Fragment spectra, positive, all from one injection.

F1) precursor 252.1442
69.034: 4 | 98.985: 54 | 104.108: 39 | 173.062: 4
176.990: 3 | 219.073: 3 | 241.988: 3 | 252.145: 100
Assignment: By mass alone: 104.108 C5H14NO+, 69.034 C4H5O+. Possible markers: 104.108 (choline). No confident formula. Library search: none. Retention time: 2217 s.

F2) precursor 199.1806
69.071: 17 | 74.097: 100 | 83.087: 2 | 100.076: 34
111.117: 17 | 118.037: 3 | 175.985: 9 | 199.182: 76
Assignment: By mass alone: 111.117 C8H15+, 100.076 C5H10NO+, 74.097 C4H12N+. No confident formula. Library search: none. Retention time: 2219 s.

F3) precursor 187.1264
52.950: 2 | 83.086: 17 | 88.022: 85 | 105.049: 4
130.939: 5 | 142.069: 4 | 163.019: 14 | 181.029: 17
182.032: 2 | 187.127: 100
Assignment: By mass alone: 83.086 C6H11+. No confident formula. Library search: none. Retention time: 2220 s.

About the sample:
Organism or sample type: Rhodospirillales_bacterium
Acquired on: Q Exactive
Preparation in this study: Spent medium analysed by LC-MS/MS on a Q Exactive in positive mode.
Material: spent medium
Strain: URHD0017
Method: Q Exactive, positive mode, LC-MS/MS
Treatment: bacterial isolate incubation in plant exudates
Dataset: Avena isolates exudates uptake
Repository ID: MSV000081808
